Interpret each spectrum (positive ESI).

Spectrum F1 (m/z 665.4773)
(333.2422, 100) "C21H33O3+",(334.2455, 25),(97.0652, 22) "C6H9O+",(109.0651, 17) "C7H9O+",(180.1019, 9),(152.1071, 6),(315.2316, 5) "C21H31O2+",(177.0547, 5) "C10H9O3+",(297.2217, 5) "C21H29O+"
Best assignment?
Ion formula probably C42H65O6+. It comes off at 220 s.

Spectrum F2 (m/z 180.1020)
(152.1069, 100) "C9H14NO+ loss of CO",(180.1017, 72) "C10H14NO2+ precursor",(153.1104, 11)
Best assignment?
Tentatively fusaric acid, CCCCc1ccc(C(=O)O)nc1 (C10H13NO2, [M+H]+). It comes off at 222 s.
Ranked candidates for C10H13NO2 [M+H]+: fusaric acid, CCCCc1ccc(C(=O)O)nc1 57%; something else 43%

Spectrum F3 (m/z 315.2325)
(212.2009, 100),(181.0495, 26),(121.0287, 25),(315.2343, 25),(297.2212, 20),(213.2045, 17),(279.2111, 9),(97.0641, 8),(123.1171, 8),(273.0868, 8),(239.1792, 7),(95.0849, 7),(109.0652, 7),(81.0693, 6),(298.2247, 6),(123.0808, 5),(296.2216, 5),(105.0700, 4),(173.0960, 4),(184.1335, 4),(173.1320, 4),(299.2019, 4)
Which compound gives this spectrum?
Ion formula probably C21H31O2+. Much of the strong signal is not assigned to this ion. It comes off at 219 s.

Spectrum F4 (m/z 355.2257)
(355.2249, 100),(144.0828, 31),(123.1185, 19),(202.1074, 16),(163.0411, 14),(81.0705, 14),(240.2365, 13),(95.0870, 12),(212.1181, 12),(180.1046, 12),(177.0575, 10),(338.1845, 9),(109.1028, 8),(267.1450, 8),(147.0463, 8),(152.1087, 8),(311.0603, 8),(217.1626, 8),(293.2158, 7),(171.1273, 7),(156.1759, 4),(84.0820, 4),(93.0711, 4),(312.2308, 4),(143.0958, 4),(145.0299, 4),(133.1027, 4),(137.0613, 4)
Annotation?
Low-mass fragments fit 81.0705 C6H9+. It comes off at 219 s.

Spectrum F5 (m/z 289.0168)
(289.0164, 100) "C14H9O5S+ precursor",(187.0212, 27) "C11H7OS+ loss of C3H2O4",(177.0005, 23) "C9H5O2S+ loss of C5H4O3",(243.0108, 19) "C13H7O3S+ loss of CH2O2",(215.0160, 16) "C12H7O2S+ loss of C2H2O3",(249.1485, 12),(261.0213, 10) "C13H9O4S+ loss of CO",(233.0268, 5) "C12H9O3S+ loss of C2O2",(123.0443, 5),(229.0489, 5),(231.1379, 5),(228.0418, 5) "C13H8O4+•",(163.0212, 4),(188.0271, 4),(84.0450, 3),(205.0316, 3) "C11H9O2S+ loss of C3O3",(83.0134, 3) "C4H3O2+",(244.0141, 3),(178.0037, 3),(123.1170, 3),(216.0232, 3),(202.1104, 3),(153.0023, 2),(81.0712, 2),(139.0408, 2),(95.0143, 2),(159.0287, 2),(171.0291, 2)
Annotation?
Ion formula probably C14H9O5S+. It comes off at 218 s.

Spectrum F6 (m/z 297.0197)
(297.0192, 100) "C14H10NaO4S+ precursor",(144.0182, 80) "C7H5NaO2+•",(174.9826, 34) "C7H4NaO2S+ loss of C7H6O2",(284.0675, 20),(175.9899, 17) "C7H5NaO2S+•",(145.0262, 12) "C7H6NaO2+ loss of C7H4O2S",(81.0705, 10),(281.2310, 8),(95.0871, 6),(157.1033, 5),(133.0665, 4),(107.0870, 4),(145.1030, 4),(161.1349, 4),(93.0714, 4),(135.1183, 4),(175.1504, 3)
What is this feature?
Ion C14H10NaO4S+, likely [M+Na]+ of C14H10O4S; structure open. This ion alone may not settle the call. It comes off at 217 s.

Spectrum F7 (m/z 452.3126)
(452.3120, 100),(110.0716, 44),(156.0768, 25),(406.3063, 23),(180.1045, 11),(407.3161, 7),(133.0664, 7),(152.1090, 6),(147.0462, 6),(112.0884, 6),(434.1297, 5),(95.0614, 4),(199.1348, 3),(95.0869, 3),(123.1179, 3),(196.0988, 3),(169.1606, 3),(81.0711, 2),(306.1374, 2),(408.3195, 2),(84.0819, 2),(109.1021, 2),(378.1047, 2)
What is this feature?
Low-mass fragments fit 156.0768 C6H10N3O2+, 110.0716 C5H8N3+. It comes off at 215 s.

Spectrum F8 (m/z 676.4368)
(676.4365, 100) "C32H59N7NaO7+ precursor",(632.4094, 13) "C30H55N7NaO6+ loss of C2H4O",(177.0545, 6) "C10H9O3+",(633.4130, 6),(658.4252, 5) "C32H57N7NaO6+ loss of H2O",(180.1017, 4) "C10H14NO2+",(604.4166, 2) "C29H55N7NaO5+ loss of C3H4O2",(659.4272, 2),(152.1072, 2) "C9H14NO+",(605.4308, 1),(434.3178, 1),(648.4535, 1),(547.4053, 1),(306.1391, 1) "C8H21N5NaO6+",(535.3708, 1),(145.0304, 1),(649.4546, 1),(109.0294, 1) "C6H5O2+",(196.0989, 1),(97.0295, 1) "C5H5O2+",(147.0452, 1) "C9H7O2+"
Which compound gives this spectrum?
Ion formula probably C32H59N7NaO7+. It comes off at 223 s.

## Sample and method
Organism: Zea mays
Instrument: Q-Exactive
Health: infected
Method: Q-Exactive LC-MS/MS
Study: 3D-Maize I
Keywords: Maize, Metabolomics, LC-MS/MS
Accession: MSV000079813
